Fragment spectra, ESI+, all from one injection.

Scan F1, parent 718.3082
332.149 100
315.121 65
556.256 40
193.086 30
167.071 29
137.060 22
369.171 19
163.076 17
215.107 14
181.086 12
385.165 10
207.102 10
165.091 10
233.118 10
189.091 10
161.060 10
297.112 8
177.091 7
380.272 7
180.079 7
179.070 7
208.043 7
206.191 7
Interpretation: Mass differences fit C6H10O5 to 556.256. Tentative formulas, best first: C36H48NO14+, score 0.14. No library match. RT 240 s.

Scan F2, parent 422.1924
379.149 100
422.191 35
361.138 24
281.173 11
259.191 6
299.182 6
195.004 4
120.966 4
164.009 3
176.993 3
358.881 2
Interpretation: Tentatively the lipid LPE 11:0;O (C16H34NO8P, [M+Na]+). This ion alone may not settle the call. RT 293 s.
Assigned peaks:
  195.004 C3H9NaO6P+
  259.191 C14H27O4+
  281.173 C14H26NaO4+
  299.182 C14H28NaO5+
  361.138 C14H27NaO7P+ (loss of C2H7NO)
  379.149 C14H29NaO8P+ (loss of C2H5N)
  422.191 C16H34NNaO8P+ precursor

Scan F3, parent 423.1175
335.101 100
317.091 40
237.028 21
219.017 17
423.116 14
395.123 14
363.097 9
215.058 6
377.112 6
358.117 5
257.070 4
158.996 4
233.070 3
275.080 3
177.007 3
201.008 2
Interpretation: Likely metal adduct ion. RT 244 s.

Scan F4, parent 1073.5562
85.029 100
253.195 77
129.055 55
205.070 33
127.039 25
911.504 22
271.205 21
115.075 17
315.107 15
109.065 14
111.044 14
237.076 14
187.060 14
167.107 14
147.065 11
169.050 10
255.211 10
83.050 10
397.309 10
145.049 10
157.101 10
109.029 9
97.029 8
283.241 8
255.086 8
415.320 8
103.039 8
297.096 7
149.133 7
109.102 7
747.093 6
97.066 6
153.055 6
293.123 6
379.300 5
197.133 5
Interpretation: [M+H-H2O]+ of C53H86O23; a weak lead is CC(=O)OC1C(OC2C(OC3CCC4(C)C(=CCC5C4CCC4(C)C5CC5OC(O)(CCC(C)COC6OC(CO)C(O)C(O)C6O)C(C)C54)C3)OC(CO)C(OC3OC(C)C(O)C(O)C3O)C2O)OC(C)C(O)C1O or something close to it. Likely class: Steroids and steroid derivatives. RT 326 s.
Chance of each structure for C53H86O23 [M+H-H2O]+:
  CC(=O)OC1C(OC2C(OC3CCC4(C)C(=CCC5C4CCC4(C)C5CC5OC(O)(CCC(C)COC6OC(CO)C(O)C(O)C6O)C(C)C54)C3)OC(CO)C(OC3OC(C)C(O)C(O)C3O)C2O)OC(C)C(O)C1O, p=21%
  CC(=O)OC1C(O)C(C)OC(OC2C(OC3CCC4(C)C(=CCC5C4CCC4(C)C5CC5OC(O)(CCC(C)COC6OC(CO)C(O)C(O)C6O)C(C)C54)C3)OC(CO)C(OC3OC(C)C(O)C(O)C3O)C2O)C1O, p=10%
  CC(=O)OC1C(C)OC(OC2C(OC3CCC4(C)C(=CCC5C4CCC4(C)C5CC5OC(O)(CCC(C)COC6OC(CO)C(O)C(O)C6O)C(C)C54)C3)OC(CO)C(OC3OC(C)C(O)C(O)C3O)C2O)C(O)C1O, p=3%
  something else, p=66%
Assigned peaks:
  83.050 C5H7O+
  85.029 C4H5O2+
  97.029 C5H5O2+
  97.066 C6H9O+
  103.039 C4H7O3+
  109.029 C6H5O2+
  109.065 C7H9O+
  109.102 C8H13+
  111.044 C6H7O2+
  115.075 C6H11O2+
  127.039 C6H7O3+
  129.055 C6H9O3+
  145.049 C6H9O4+
  147.065 C6H11O4+
  149.133 C11H17+
  153.055 C8H9O3+
  157.101 C12H13+
  167.107 C10H15O2+
  169.050 C8H9O4+
  187.060 C8H11O5+
  197.133 C15H17+
  205.070 C8H13O6+
  237.076 C12H13O5+
  253.195 C19H25+
  255.086 C12H15O6+
  255.211 C19H27+
  271.205 C19H27O+
  283.241 C21H31+
  293.123 C12H21O8+
  297.096 C14H17O7+
  315.107 C14H19O8+
  379.300 C27H39O+
  397.309 C27H41O2+
  415.320 C27H43O3+
  911.504 C47H75O17+

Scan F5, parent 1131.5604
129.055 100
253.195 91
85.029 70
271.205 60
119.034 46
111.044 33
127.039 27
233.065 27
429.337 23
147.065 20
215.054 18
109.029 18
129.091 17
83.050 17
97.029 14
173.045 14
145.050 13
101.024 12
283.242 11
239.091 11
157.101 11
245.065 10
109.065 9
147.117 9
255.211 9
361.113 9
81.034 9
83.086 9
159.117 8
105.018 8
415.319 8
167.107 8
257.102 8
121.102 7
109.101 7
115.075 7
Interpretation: C55H87O24+; most likely C55H86O24 as [M+H]+. No structure assigned. RT 329 s.
Assigned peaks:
  81.034 C5H5O+
  83.050 C5H7O+
  83.086 C6H11+
  85.029 C4H5O2+
  97.029 C5H5O2+
  101.024 C4H5O3+
  105.018 C3H5O4+
  109.029 C6H5O2+
  109.065 C7H9O+
  109.101 C8H13+
  111.044 C6H7O2+
  115.075 C6H11O2+
  119.034 C4H7O4+
  121.102 C9H13+
  127.039 C6H7O3+
  129.055 C6H9O3+
  129.091 C7H13O2+
  145.050 C6H9O4+
  147.065 C6H11O4+
  147.117 C11H15+
  157.101 C12H13+
  159.117 C12H15+
  167.107 C10H15O2+
  173.045 C7H9O5+
  215.054 C9H11O6+
  233.065 C9H13O7+
  239.091 C12H15O5+
  245.065 C10H13O7+
  253.195 C19H25+
  255.211 C19H27+
  257.102 C12H17O6+
  271.205 C19H27O+
  283.242 C21H31+
  361.113 C15H21O10+
  415.319 C27H43O3+
  429.337 C28H45O3+

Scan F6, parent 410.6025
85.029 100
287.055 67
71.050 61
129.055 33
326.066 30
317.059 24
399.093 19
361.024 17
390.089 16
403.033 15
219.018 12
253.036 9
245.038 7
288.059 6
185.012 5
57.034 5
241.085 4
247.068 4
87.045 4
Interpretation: Low-mass fragments fit 85.029 C4H5O2+, 71.050 C4H7O+. No confident formula. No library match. RT 254 s.

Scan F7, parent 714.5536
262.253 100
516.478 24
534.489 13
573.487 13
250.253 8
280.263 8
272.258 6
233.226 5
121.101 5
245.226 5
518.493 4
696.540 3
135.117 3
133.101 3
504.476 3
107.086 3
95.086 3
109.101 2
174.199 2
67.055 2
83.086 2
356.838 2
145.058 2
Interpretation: Tentatively the lipid HexCer 34:2;O3 (C40H75NO9, [M+H]+). RT 395 s.
Assigned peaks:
  121.101 C9H13+
  233.226 C17H29+
  245.226 C18H29+
  250.253 C17H32N+
  262.253 C18H32N+
  272.258 C16H34NO2+
  280.263 C18H34NO+
  516.478 C34H62NO2+
  518.493 C34H64NO2+
  534.489 C34H64NO3+
  573.487 C37H65O4+

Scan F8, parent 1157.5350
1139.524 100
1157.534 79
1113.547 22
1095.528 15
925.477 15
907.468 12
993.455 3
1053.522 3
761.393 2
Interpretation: [M+Na]+ of C54H86O25; a weak lead is CC(=O)OC1C(O)C(OC2C(OC(=O)C34CCC(C)(C)CC3C3=CCC5C6(C)CC(O)C(OC7OC(CO)C(O)C(O)C7O)C(CO)(CO)C6CCC5(C)C3(C)CC4O)OCC(O)C2O)OC(C)C1OC1OCC(O)C(O)C1O or something close to it. Likely class: Prenol lipids. This ion alone may not settle the call. RT 314 s.
Assigned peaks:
  1095.528 C51H83O25+ (loss of C3H3Na)
  1113.547 C53H86NaO23+ (loss of CO2)
  1139.524 C54H84NaO24+ (loss of H2O)
  1157.534 C54H86NaO25+ precursor

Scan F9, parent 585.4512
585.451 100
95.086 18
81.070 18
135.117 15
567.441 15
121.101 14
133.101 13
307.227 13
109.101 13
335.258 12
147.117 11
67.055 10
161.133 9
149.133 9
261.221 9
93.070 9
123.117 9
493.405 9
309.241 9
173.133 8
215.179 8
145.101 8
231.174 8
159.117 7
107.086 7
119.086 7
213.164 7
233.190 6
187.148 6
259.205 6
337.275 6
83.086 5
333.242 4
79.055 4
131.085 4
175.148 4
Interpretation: Best ion formula, uncertain: C37H61O5+. RT 401 s.
Assigned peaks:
  67.055 C5H7+
  79.055 C6H7+
  81.070 C6H9+
  83.086 C6H11+
  93.070 C7H9+
  95.086 C7H11+
  107.086 C8H11+
  109.101 C8H13+
  119.086 C9H11+
  121.101 C9H13+
  123.117 C9H15+
  131.085 C10H11+
  133.101 C10H13+
  135.117 C10H15+
  145.101 C11H13+
  147.117 C11H15+
  149.133 C11H17+
  159.117 C12H15+
  161.133 C12H17+
  173.133 C13H17+
  175.148 C13H19+
  187.148 C14H19+
  213.164 C16H21+
  215.179 C16H23+
  231.174 C16H23O+
  233.190 C16H25O+
  259.205 C18H27O+
  261.221 C18H29O+
  307.227 C19H31O3+
  309.241 C19H33O3+
  333.242 C21H33O3+
  335.258 C21H35O3+
  337.275 C21H37O3+
  493.405 C34H53O2+ (loss of C3H8O3)
  567.441 C37H59O4+ (loss of H2O)
  585.451 C37H61O5+ precursor

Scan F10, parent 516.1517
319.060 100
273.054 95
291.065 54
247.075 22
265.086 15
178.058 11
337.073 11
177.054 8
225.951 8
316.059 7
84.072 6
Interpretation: Best ion formula, uncertain: C25H26NO11+. RT 300 s.
Chance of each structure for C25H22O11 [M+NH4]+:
  O=C1OC(C(=O)O)c2cc(O)c(OC3OC(CO)C(O)C(O)C3O)c3c(-c4ccccc4)ccc1c23, p=27%
  Elenoside, O=C1OCc2c1cc1ccc(O)c(OC3OC(CO)C(O)C(O)C3O)c1c2-c1ccc2c(c1)OCO2, p=24%
  something else, p=49%
Assigned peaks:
  177.054 C10H9O3+
  247.075 C17H11O2+
  265.086 C17H13O3+
  291.065 C18H11O4+
  319.060 C19H11O5+

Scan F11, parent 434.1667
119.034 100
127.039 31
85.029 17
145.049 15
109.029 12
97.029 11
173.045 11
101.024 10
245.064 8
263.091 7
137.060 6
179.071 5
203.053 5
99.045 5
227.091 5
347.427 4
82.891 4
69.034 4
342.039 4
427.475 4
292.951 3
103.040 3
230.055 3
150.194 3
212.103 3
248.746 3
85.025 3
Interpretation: Best ion formula, uncertain: C18H28NO11+. This scan alone may not settle the call. RT 251 s.
Assigned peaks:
  85.029 C4H5O2+
  97.029 C5H5O2+
  99.045 C5H7O2+
  101.024 C4H5O3+
  109.029 C6H5O2+
  119.034 C4H7O4+
  127.039 C6H7O3+
  137.060 C8H9O2+
  145.049 C6H9O4+
  173.045 C7H9O5+
  179.071 C10H11O3+
  227.091 C11H15O5+

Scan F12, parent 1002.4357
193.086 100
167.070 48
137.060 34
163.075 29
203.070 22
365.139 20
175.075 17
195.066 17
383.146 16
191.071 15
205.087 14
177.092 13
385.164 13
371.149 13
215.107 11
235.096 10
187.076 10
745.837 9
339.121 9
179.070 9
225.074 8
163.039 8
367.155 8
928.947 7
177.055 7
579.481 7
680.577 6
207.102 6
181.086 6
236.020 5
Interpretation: C50H68NO20+; most likely C25H32O10 as [2M+NH4]+. No structure assigned. This ion alone may not settle the call. RT 338 s.
Assigned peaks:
  137.060 C8H9O2+
  163.039 C9H7O3+
  163.075 C10H11O2+
  167.070 C9H11O3+
  175.075 C11H11O2+
  177.055 C10H9O3+
  177.092 C11H13O2+
  179.070 C10H11O3+
  181.086 C10H13O3+
  187.076 C12H11O2+
  191.071 C11H11O3+
  193.086 C11H13O3+
  195.066 C10H11O4+
  203.070 C12H11O3+
  205.087 C12H13O3+
  207.102 C12H15O3+
  215.107 C14H15O2+
  235.096 C13H15O4+
  236.020 C10H6NO6+
  365.139 C22H21O5+
  367.155 C22H23O5+
  371.149 C21H23O6+
  385.164 C22H25O6+

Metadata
Organism: Ensete ventricosum
Instrument: Orbitrap Fusion
Study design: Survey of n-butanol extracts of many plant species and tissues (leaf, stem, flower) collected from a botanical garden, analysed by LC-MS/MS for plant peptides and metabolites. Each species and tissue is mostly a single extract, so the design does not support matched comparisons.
Material: leaf
Setting: botanical garden, adult live plants
Dataset: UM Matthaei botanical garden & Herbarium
